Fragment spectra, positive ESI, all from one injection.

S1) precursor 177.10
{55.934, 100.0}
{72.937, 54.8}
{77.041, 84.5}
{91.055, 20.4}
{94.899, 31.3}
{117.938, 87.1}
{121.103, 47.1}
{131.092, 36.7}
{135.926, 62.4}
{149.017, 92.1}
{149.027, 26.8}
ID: Likely inorganic or metal-containing ion. This scan alone may not settle the call. Confidence 0.78. tR 8.4 min.

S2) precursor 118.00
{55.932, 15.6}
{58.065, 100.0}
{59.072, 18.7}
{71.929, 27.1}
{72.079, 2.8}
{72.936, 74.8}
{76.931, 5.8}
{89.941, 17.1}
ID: Likely inorganic or metal-containing ion. Confidence 0.80. tR 8.4 min.

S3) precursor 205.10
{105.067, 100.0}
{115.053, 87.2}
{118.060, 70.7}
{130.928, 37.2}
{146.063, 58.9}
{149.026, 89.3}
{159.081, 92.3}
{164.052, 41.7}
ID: Likely inorganic or metal-containing ion. This scan alone may not settle the call. Confidence 0.78. The spectrum may be mixed. tR 8.4 min.

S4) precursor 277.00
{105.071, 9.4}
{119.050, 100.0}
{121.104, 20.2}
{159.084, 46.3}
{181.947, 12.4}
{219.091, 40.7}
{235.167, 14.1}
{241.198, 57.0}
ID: Likely inorganic or metal-containing ion. This scan alone may not settle the call. Confidence 0.78. tR 8.4 min.

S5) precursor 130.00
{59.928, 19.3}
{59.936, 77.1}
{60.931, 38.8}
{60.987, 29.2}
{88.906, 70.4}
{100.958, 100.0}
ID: Likely inorganic or metal-containing ion. This scan alone may not settle the call. Confidence 0.78. tR 8.4 min.

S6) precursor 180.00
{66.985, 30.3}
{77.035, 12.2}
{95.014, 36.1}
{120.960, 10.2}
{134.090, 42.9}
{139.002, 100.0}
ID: Reads as calcium adduct ion (CaC6H8N2S+). Confidence 0.56. tR 8.4 min.

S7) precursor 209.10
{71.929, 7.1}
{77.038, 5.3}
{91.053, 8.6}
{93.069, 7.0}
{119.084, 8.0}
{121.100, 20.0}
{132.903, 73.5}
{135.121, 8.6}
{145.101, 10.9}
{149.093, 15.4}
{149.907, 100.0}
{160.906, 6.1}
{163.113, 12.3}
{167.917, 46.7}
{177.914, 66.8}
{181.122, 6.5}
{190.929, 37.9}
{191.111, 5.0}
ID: Likely inorganic or metal-containing ion. Confidence 0.80. tR 8.4 min.

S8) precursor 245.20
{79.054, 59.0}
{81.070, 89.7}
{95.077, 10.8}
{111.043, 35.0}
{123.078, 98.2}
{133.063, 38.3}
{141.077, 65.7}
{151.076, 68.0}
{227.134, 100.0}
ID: Likely inorganic or metal-containing ion. This scan alone may not settle the call. Confidence 0.78. tR 8.4 min.

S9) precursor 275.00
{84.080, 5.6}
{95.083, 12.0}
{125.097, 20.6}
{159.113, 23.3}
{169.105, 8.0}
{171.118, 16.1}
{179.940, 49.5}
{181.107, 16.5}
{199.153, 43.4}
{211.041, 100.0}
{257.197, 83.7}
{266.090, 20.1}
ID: Likely inorganic or metal-containing ion. This scan alone may not settle the call. Confidence 0.78. tR 8.4 min.

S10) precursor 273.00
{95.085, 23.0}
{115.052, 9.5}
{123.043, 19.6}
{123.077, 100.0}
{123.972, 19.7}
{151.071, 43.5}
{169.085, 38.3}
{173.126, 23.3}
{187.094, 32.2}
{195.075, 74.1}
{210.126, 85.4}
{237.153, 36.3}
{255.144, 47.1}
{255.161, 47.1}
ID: Likely inorganic or metal-containing ion. This scan alone may not settle the call. Confidence 0.78. tR 8.4 min.

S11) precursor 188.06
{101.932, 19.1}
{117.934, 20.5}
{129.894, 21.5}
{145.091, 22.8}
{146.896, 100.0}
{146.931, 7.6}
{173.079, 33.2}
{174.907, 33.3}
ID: Likely inorganic or metal-containing ion. This scan alone may not settle the call. Confidence 0.78. tR 8.4 min.

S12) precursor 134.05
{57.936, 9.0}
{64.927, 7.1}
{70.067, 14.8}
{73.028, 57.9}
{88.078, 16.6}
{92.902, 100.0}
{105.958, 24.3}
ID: Likely inorganic or metal-containing ion. This scan alone may not settle the call. Confidence 0.78. tR 8.4 min.

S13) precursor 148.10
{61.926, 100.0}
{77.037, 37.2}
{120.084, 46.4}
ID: Likely inorganic or metal-containing ion. This scan alone may not settle the call. Confidence 0.78. tR 8.4 min.

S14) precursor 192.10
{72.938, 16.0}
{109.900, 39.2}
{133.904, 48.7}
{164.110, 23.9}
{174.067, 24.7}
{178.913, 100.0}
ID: Likely inorganic or metal-containing ion. This scan alone may not settle the call. Confidence 0.78. tR 8.4 min.

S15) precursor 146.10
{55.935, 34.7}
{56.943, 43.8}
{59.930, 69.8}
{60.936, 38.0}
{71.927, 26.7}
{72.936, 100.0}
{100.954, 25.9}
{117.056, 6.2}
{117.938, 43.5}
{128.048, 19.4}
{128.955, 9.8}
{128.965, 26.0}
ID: Likely inorganic or metal-containing ion. Confidence 0.80. tR 8.4 min.

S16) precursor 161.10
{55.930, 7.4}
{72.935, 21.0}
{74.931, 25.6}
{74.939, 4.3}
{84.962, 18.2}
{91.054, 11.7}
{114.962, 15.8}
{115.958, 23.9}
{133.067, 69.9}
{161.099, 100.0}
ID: Likely inorganic or metal-containing ion. This scan alone may not settle the call. Confidence 0.78. tR 8.4 min.

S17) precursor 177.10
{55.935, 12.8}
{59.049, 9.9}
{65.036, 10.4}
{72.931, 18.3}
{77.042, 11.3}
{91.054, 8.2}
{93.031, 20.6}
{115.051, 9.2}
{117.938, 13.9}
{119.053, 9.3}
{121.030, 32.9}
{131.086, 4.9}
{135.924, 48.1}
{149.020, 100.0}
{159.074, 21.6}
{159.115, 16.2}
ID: Likely inorganic or metal-containing ion. This scan alone may not settle the call. Confidence 0.78. tR 8.4 min.

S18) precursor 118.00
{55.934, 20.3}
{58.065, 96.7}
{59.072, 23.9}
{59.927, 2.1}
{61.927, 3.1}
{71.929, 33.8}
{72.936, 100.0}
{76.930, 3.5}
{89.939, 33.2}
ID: Likely inorganic or metal-containing ion. Confidence 0.80. tR 8.4 min.

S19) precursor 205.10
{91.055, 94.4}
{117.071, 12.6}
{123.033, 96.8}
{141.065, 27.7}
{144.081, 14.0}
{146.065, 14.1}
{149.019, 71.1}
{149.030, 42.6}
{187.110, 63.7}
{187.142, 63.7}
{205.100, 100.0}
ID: Likely inorganic or metal-containing ion. This scan alone may not settle the call. Confidence 0.78. tR 8.4 min.

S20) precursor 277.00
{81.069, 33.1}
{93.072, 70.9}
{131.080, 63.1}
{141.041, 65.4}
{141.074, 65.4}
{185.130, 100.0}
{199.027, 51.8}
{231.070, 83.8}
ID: Likely inorganic or metal-containing ion. This scan alone may not settle the call. Confidence 0.78. tR 8.4 min.

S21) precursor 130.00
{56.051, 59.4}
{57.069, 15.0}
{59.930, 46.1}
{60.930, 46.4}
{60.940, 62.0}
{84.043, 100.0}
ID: Likely inorganic or metal-containing ion. Confidence 0.80. tR 8.4 min.

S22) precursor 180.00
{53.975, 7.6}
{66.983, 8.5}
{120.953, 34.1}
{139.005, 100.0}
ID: Likely inorganic or metal-containing ion. This scan alone may not settle the call. Confidence 0.78. tR 8.4 min.

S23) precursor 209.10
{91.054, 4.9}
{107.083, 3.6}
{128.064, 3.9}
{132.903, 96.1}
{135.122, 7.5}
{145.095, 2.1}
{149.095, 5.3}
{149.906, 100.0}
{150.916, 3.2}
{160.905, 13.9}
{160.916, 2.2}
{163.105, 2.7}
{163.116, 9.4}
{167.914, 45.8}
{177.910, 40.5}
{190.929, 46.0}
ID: Likely inorganic or metal-containing ion. Confidence 0.80. tR 8.5 min.

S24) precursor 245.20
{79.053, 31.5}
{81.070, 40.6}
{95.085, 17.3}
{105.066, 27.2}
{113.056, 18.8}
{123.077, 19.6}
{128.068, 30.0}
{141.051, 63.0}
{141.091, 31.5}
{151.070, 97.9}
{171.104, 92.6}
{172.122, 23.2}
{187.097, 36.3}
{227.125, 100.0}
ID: Likely inorganic or metal-containing ion. This scan alone may not settle the call. Confidence 0.78. tR 8.5 min.

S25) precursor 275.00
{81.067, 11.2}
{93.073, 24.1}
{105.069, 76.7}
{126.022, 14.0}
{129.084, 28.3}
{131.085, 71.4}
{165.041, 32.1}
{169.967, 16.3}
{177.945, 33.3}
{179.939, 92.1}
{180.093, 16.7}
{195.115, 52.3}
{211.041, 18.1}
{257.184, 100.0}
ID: Likely inorganic or metal-containing ion. This scan alone may not settle the call. Confidence 0.78. tR 8.5 min.

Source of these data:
Sample origin: Mus musculus
MS platform: ABI Sciex 5600 TripleTOF
Preparation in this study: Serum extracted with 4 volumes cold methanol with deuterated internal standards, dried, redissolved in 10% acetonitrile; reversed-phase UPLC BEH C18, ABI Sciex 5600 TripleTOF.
Material: serum
Genotype: wild type
Treatment: none (chow diet)
Run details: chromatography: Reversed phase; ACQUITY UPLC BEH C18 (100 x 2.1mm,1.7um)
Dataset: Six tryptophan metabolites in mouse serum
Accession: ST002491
